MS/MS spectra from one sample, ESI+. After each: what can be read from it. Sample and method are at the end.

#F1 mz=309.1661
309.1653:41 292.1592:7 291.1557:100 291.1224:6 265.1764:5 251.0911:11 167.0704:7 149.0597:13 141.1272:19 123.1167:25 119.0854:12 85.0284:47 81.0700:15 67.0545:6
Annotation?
Ion formula probably C15H26NaO5+. This ion alone may not settle the call. Confidence 0.79. Elutes at 199 s.
Peaks: 309.1653: C15H26NaO5+ precursor; 291.1557: C15H24NaO4+ (H2O lost); 265.1764: C14H26NaO3+ (CO2 lost); 167.0704: C9H11O3+ (C6H15NaO2 lost); 149.0597: C9H9O2+ (C6H17NaO3 lost); 141.1272: C9H17O+ (C6H9NaO4 lost); 123.1167: C9H15+ (C6H11NaO5 lost); 119.0854: C9H11+ (C6H15NaO5 lost); 85.0284: C4H5O2+; 81.0700: C6H9+; 67.0545: C5H7+

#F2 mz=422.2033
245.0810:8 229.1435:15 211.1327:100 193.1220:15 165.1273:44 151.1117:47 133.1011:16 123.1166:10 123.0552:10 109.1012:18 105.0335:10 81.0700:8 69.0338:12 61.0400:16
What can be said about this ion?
Ion formula probably C18H32NO10+. This scan alone may not settle the call. Confidence 0.67. Elutes at 209 s.
Peaks: 229.1435: C12H21O4+ (C6H11NO6 lost); 211.1327: C12H19O3+; 193.1220: C12H17O2+; 165.1273: C11H17O+; 151.1117: C10H15O+; 133.1011: C10H13+; 123.1166: C9H15+; 109.1012: C8H13+; 105.0335: C7H5O+; 81.0700: C6H9+; 69.0338: C4H5O+

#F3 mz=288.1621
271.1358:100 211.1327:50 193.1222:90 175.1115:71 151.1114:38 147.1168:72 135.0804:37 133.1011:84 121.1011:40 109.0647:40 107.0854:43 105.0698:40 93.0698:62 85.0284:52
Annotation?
Ion formula probably C14H26NO3S+. This scan alone may not settle the call. Confidence 0.79. Elutes at 190 s.
Peaks: 271.1358: C14H23O3S+ (NH3 lost); 211.1327: C12H19O3+ (C2H7NS lost); 193.1222: C12H17O2+ (C2H9NOS lost); 175.1115: C12H15O+ (C2H11NO2S lost); 151.1114: C10H15O+ (C4H11NO2S lost); 147.1168: C11H15+ (C3H11NO3S lost); 135.0804: C9H11O+ (C5H15NO2S lost); 133.1011: C10H13+ (C4H13NO3S lost); 121.1011: C9H13+ (C5H13NO3S lost); 109.0647: C7H9O+ (C7H17NO2S lost); 107.0854: C8H11+ (C6H15NO3S lost); 105.0698: C8H9+ (C6H17NO3S lost); 93.0698: C7H9+ (C7H17NO3S lost); 85.0284: C4H5O2+

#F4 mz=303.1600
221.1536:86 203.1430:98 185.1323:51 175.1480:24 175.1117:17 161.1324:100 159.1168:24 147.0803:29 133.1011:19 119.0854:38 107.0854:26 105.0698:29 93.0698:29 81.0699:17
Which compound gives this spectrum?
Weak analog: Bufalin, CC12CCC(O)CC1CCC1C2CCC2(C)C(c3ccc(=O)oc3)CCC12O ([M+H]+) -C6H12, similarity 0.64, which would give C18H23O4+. Tentative formulas, best first: C18H23O4+ (score 0.72, explains 100%). If C18H23O4+: assigned ions: 221.1536 C14H21O2+, 203.1430 C14H19O+, 185.1323 C14H17+, 175.1480 C13H19+, 175.1117 C12H15O+, 161.1324 C12H17+, 159.1168 C12H15+, 147.0803 C10H11O+, 133.1011 C10H13+, 119.0854 C9H11+, 107.0854 C8H11+, 105.0698 C8H9+, 93.0698 C7H9+, 81.0699 C6H9+. Elutes at 212 s.

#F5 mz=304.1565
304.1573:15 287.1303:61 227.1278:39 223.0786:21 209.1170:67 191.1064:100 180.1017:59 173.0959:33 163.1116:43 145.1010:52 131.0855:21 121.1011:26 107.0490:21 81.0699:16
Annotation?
Tentative formulas, best first: C14H26NO4S+ (score 0.85, explains 97%). If C14H26NO4S+: fragment formulas: 287.1303 C14H23O4S+, 227.1278 C12H19O4+, 223.0786 C12H15O2S+, 209.1170 C12H17O3+, 191.1064 C12H15O2+, 180.1017 C10H14NO2+, 173.0959 C12H13O+, 163.1116 C11H15O+, 145.1010 C11H13+, 131.0855 C10H11+, 121.1011 C9H13+, 107.0490 C7H7O+, 81.0699 C6H9+. Losses from the precursor: NH3 to 287.1303. Elutes at 194 s.

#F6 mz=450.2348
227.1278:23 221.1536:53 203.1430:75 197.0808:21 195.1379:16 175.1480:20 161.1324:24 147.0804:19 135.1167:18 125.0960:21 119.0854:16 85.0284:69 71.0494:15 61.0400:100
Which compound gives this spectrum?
Ion formula probably C20H36NO10+. Confidence 0.51. Elutes at 200 s.
Peaks: 227.1278: C12H19O4+; 221.1536: C14H21O2+; 203.1430: C14H19O+; 197.0808: C10H13O4+; 195.1379: C12H19O2+; 175.1480: C13H19+; 161.1324: C12H17+; 147.0804: C10H11O+; 135.1167: C10H15+; 125.0960: C8H13O+; 119.0854: C9H11+; 85.0284: C4H5O2+; 71.0494: C4H7O+

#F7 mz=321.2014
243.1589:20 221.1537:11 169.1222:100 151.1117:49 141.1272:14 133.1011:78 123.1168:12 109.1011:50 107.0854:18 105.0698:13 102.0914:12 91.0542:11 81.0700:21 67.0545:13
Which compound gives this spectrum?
Tentative formulas, best first: C14H29N2O6+ (score 0.58, explains 96%). If C14H29N2O6+: main product ions: 243.1589 C13H23O4+, 169.1222 C10H17O2+, 151.1117 C10H15O+, 141.1272 C9H17O+, 133.1011 C10H13+, 123.1168 C9H15+, 109.1011 C8H13+, 107.0854 C8H11+, 105.0698 C8H9+, 102.0914 C5H12NO+, 91.0542 C7H7+, 81.0700 C6H9+, 67.0545 C5H7+. Elutes at 211 s.

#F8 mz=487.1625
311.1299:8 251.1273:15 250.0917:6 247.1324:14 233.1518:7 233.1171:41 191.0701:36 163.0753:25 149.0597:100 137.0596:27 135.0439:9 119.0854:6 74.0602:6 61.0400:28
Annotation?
By mass alone: 119.0854 C9H11+, 74.0602 C3H8NO+. Elutes at 192 s.

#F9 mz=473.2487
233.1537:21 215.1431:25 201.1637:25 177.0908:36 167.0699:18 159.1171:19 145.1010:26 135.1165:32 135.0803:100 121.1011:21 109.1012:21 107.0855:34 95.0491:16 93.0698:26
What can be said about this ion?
Ion formula probably C22H37N2O9+. This ion alone may not settle the call. Confidence 0.53. Elutes at 213 s.
Peaks: 233.1537: C15H21O2+; 215.1431: C15H19O+; 201.1637: C15H21+; 177.0908: C11H13O2+; 167.0699: C9H11O3+; 159.1171: C12H15+; 145.1010: C11H13+; 135.1165: C10H15+; 135.0803: C9H11O+; 121.1011: C9H13+; 109.1012: C8H13+; 107.0855: C8H11+; 95.0491: C6H7O+; 93.0698: C7H9+

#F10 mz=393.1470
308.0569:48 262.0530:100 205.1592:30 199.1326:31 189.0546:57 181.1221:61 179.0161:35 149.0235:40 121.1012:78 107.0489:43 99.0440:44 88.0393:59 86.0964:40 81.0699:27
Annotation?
C19H25N2O5S+; most likely C19H24N2O5S as [M+H]+. No structure assigned. This scan alone may not settle the call. Confidence 0.76. Elutes at 209 s.
Peaks: 262.0530: C13H12NO3S+ (C6H13NO2 lost); 205.1592: C14H21O+ (C5H4N2O4S lost); 199.1326: C11H19O3+ (C8H6N2O2S lost); 189.0546: C11H9O3+; 181.1221: C11H17O2+; 179.0161: C9H7O2S+; 149.0235: C8H5O3+; 121.1012: C9H13+; 107.0489: C7H7O+; 99.0440: C5H7O2+; 88.0393: C3H6NO2+; 86.0964: C5H12N+; 81.0699: C6H9+

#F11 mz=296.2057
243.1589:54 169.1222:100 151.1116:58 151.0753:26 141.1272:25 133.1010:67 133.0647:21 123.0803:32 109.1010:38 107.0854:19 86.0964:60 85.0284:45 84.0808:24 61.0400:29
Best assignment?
Tentative formulas, best first: C13H30NO6+ (score 0.46, explains 92%). By mass alone: 151.1116 C10H15O+, 141.1272 C9H17O+, 133.1010 C10H13+, 123.0803 C8H11O+, 109.1010 C8H13+, 107.0854 C8H11+, 86.0964 C5H12N+, 85.0284 C4H5O2+, 84.0808 C5H10N+. Elutes at 195 s.

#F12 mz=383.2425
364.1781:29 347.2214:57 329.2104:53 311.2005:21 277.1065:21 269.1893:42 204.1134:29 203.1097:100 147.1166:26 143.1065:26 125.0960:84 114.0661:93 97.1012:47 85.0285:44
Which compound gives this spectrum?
C21H35O6+; most likely C21H34O6 as [M+H]+. No structure assigned. This scan alone may not settle the call. Confidence 0.91. Elutes at 191 s.
Peaks: 347.2214: C21H31O4+ (2 H2O lost); 329.2104: C21H29O3+ (3 H2O lost); 311.2005: C21H27O2+ (H8O4 lost); 269.1893: C19H25O+ (C2H10O5 lost); 147.1166: C11H15+; 143.1065: C8H15O2+; 125.0960: C8H13O+; 97.1012: C7H13+; 85.0285: C4H5O2+

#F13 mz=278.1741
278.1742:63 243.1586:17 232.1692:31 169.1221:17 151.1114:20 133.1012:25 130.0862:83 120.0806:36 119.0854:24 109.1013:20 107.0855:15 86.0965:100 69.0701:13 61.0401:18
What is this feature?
C16H24NO3+; most likely C16H23NO3 as [M+H]+. No structure assigned. Confidence 0.89. Elutes at 214 s.
Peaks: 278.1742: C16H24NO3+ precursor; 232.1692: C15H22NO+ (CH2O2 lost); 169.1221: C10H17O2+ (C6H7NO lost); 151.1114: C10H15O+ (C6H9NO2 lost); 133.1012: C10H13+ (C6H11NO3 lost); 130.0862: C6H12NO2+ (C10H12O lost); 120.0806: C8H10N+ (C8H14O3 lost); 119.0854: C9H11+ (C7H13NO3 lost); 109.1013: C8H13+ (C8H11NO3 lost); 107.0855: C8H11+ (C8H13NO3 lost); 86.0965: C5H12N+ (C11H12O3 lost); 69.0701: C5H9+
Possible structures for C16H23NO3 [M+H]+ (probability): O=C(CCCCc1ccc(O)c(O)c1)N1CCCCC1 (0.40); other (0.60)

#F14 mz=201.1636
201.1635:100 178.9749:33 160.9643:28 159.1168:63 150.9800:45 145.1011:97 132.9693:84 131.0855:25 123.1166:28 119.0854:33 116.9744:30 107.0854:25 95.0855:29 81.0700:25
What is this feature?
Losses from the precursor: C3H6 to 159.1168, C4H8 to 145.1011, C6H6 to 123.1166. By mass alone: 159.1168 C12H15+, 145.1011 C11H13+, 131.0855 C10H11+, 123.1166 C9H15+, 119.0854 C9H11+, 107.0854 C8H11+, 95.0855 C7H11+, 81.0700 C6H9+. Elutes at 191 s.

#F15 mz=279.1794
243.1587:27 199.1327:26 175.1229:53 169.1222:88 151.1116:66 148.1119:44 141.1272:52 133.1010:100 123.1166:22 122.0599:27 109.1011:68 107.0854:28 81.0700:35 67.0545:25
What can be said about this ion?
Losses from the precursor: 2 H2O to 243.1587. By mass alone: 151.1116 C10H15O+, 148.1119 C10H14N+, 141.1272 C9H17O+, 133.1010 C10H13+, 123.1166 C9H15+, 122.0599 C7H8NO+, 109.1011 C8H13+, 107.0854 C8H11+, 81.0700 C6H9+, 67.0545 C5H7+. Elutes at 194 s.

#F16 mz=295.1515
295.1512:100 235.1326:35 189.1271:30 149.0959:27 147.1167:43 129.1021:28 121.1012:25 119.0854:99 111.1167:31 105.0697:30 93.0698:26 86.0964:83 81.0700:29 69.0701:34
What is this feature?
By mass alone: 129.1021 C6H13N2O+, 121.1012 C9H13+, 119.0854 C9H11+, 111.1167 C8H15+, 105.0697 C8H9+, 93.0698 C7H9+, 86.0964 C5H12N+, 81.0700 C6H9+, 69.0701 C5H9+. Elutes at 208 s.

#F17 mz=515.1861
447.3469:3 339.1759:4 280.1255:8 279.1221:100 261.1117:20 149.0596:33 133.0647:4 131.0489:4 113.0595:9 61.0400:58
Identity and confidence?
Tentative formulas, best first: C22H31N2O12+ (score 0.71, explains 92%). Top candidate: [M+H]+ of C22H30N2O12. If C22H31N2O12+: fragments: 279.1221 C15H19O5+, 261.1117 C15H17O4+, 149.0596 C9H9O2+, 131.0489 C9H7O+, 113.0595 C6H9O2+. Elutes at 199 s.

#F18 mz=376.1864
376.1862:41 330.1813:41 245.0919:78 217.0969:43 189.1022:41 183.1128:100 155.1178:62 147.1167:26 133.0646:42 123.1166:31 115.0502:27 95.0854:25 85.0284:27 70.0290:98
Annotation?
C19H26N3O5+; most likely C19H25N3O5 as [M+H]+. No structure assigned. This scan alone may not settle the call. Confidence 0.76. Elutes at 203 s.
Peaks: 376.1862: C19H26N3O5+ precursor; 330.1813: C18H24N3O3+ (CH2O2 lost); 245.0919: C13H13N2O3+ (C6H13NO2 lost); 217.0969: C12H13N2O2+ (C7H13NO3 lost); 189.1022: C11H13N2O+ (C8H13NO4 lost); 183.1128: C9H15N2O2+ (C10H11NO3 lost); 155.1178: C8H15N2O+; 147.1167: C11H15+; 133.0646: C9H9O+; 123.1166: C9H15+; 115.0502: C4H7N2O2+; 95.0854: C7H11+; 85.0284: C4H5O2+; 70.0290: C3H4NO+

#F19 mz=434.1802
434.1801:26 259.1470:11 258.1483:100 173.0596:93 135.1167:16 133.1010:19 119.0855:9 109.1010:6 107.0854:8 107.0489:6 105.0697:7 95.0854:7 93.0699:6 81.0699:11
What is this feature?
C22H28NO8+; most likely C22H27NO8 as [M+H]+. No structure assigned. Confidence 0.84. Elutes at 217 s.
Peaks: 434.1801: C22H28NO8+ precursor; 259.1470: C20H19+ (C2H9NO8 lost); 258.1483: C16H20NO2+ (C6H8O6 lost); 173.0596: C11H9O2+; 135.1167: C10H15+; 133.1010: C10H13+; 119.0855: C9H11+; 109.1010: C8H13+; 107.0854: C8H11+; 107.0489: C7H7O+; 105.0697: C8H9+; 95.0854: C7H11+; 93.0699: C7H9+; 81.0699: C6H9+
Possible structures for C22H27NO8 [M+H]+ (probability): O=C(O)C1OC(Oc2ccc(C=CC=CC(=O)N3CCCCC3)cc2)C(O)C(O)C1O (in silico) (0.18); other (0.82)

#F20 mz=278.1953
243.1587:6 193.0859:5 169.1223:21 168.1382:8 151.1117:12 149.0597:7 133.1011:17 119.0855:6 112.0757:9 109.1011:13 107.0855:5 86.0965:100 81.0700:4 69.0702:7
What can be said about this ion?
Tentative formulas, best first: C13H28NO5+ (score 0.62, explains 93%). If C13H28NO5+: peaks explained: 243.1587 C13H23O4+, 169.1223 C10H17O2+, 168.1382 C10H18NO+, 151.1117 C10H15O+, 149.0597 C9H9O2+, 133.1011 C10H13+, 119.0855 C9H11+, 109.1011 C8H13+, 107.0855 C8H11+, 81.0700 C6H9+, 69.0702 C5H9+. Elutes at 212 s.

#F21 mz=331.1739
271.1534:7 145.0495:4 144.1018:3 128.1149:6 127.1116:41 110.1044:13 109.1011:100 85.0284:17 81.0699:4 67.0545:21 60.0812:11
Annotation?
Ion formula probably C16H27O7+. This ion alone may not settle the call. Confidence 0.58. Elutes at 207 s.
Peaks: 271.1534: C14H23O5+ (C2H4O2 lost); 145.0495: C6H9O4+ (C10H18O3 lost); 127.1116: C8H15O+; 109.1011: C8H13+; 85.0284: C4H5O2+; 81.0699: C6H9+; 67.0545: C5H7+

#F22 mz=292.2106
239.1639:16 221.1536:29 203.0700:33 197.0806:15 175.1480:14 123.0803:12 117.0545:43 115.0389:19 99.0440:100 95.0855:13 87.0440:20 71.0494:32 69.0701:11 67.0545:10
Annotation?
Tentatively the lipid FA 14:1;O3 (C14H26O5, [M+NH4]+). Confidence 0.71. Elutes at 201 s.
Peaks: 239.1639: C14H23O3+ (2 H2O + NH3 lost); 221.1536: C14H21O2+ (H9NO3 lost); 175.1480: C13H19+ (CH11NO5 lost); 123.0803: C8H11O+ (C6H19NO4 lost); 117.0545: C5H9O3+ (C9H21NO2 lost); 115.0389: C5H7O3+ (C9H23NO2 lost); 99.0440: C5H7O2+ (C9H23NO3 lost); 95.0855: C7H11+ (C7H19NO5 lost); 87.0440: C4H7O2+; 71.0494: C4H7O+; 69.0701: C5H9+; 67.0545: C5H7+

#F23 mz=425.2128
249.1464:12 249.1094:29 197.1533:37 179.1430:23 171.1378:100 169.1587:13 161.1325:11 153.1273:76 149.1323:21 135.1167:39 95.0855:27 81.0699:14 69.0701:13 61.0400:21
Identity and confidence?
Tentative formulas, best first: C17H33N2O10+ (score 0.49, explains 90%). By mass alone: 171.1378 C10H19O2+, 169.1587 C11H21O+, 161.1325 C12H17+, 153.1273 C10H17O+, 149.1323 C11H17+, 135.1167 C10H15+, 95.0855 C7H11+, 81.0699 C6H9+, 69.0701 C5H9+. Elutes at 210 s.

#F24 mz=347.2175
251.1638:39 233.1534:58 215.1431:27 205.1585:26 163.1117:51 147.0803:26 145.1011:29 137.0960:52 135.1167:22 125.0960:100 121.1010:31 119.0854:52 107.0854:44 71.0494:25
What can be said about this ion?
Tentative formulas, best first: C16H31N2O6+ (score 0.69, explains 100%). Top candidate: [M+H]+ of C16H30N2O6. If C16H31N2O6+: fragments: 251.1638 C15H23O3+, 233.1534 C15H21O2+, 215.1431 C15H19O+, 205.1585 C14H21O+, 163.1117 C11H15O+, 147.0803 C10H11O+, 145.1011 C11H13+, 137.0960 C9H13O+, 135.1167 C10H15+, 125.0960 C8H13O+, 121.1010 C9H13+, 119.0854 C9H11+, 107.0854 C8H11+, 71.0494 C4H7O+. Elutes at 198 s.

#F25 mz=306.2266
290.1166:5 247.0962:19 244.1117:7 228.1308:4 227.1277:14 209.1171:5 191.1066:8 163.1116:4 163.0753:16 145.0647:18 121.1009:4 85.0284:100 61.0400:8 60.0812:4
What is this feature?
Tentative formulas, best first: C15H32NO5+ (score 0.20, explains 51%). By mass alone: 85.0284 C4H5O2+. Elutes at 210 s.

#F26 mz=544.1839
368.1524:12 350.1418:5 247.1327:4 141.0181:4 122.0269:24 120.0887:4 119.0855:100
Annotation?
Tentative formulas, best first: C24H34NO11S+ (score 0.63, explains 90%). If C24H34NO11S+: peaks explained: 368.1524 C18H26NO5S+, 350.1418 C18H24NO4S+, 119.0855 C9H11+. Losses from the precursor: C6H8O6 to 368.1524. Elutes at 218 s.

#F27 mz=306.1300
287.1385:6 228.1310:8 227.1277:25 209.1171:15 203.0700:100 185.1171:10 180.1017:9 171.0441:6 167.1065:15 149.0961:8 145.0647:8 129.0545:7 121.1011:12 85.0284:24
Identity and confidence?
By mass alone: 149.0961 C10H13O+, 129.0545 C6H9O3+, 121.1011 C9H13+, 85.0284 C4H5O2+. Elutes at 202 s.

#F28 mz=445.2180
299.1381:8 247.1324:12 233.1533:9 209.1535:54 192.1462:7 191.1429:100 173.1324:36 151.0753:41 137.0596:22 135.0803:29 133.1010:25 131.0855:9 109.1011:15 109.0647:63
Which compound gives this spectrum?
Tentative formulas, best first: C20H33N2O9+ (score 0.55, explains 100%). If C20H33N2O9+: fragment formulas: 299.1381 C17H19N2O3+, 247.1324 C15H19O3+, 233.1533 C15H21O2+, 209.1535 C13H21O2+, 191.1429 C13H19O+, 173.1324 C13H17+, 151.0753 C9H11O2+, 137.0596 C8H9O2+, 135.0803 C9H11O+, 133.1010 C10H13+, 131.0855 C10H11+, 109.1011 C8H13+, 109.0647 C7H9O+. Elutes at 205 s.

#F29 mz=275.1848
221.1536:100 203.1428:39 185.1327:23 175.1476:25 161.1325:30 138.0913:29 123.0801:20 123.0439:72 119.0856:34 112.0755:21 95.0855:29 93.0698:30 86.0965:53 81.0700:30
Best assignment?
Losses from the precursor: 3 H2O to 221.1536. By mass alone: 138.0913 C8H12NO+, 119.0856 C9H11+, 112.0755 C6H10NO+, 95.0855 C7H11+, 86.0965 C5H12N+, 81.0700 C6H9+. Elutes at 210 s.

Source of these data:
Organism: Homo sapiens
Instrument: Q Exactive
Preparation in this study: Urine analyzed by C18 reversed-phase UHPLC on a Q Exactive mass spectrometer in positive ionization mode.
This injection: method: C18 RP-UHPLC positive mode, Q Exactive; material: urine; clinical group: type 1 diabetes
Data set: SEED Grants - - Urine
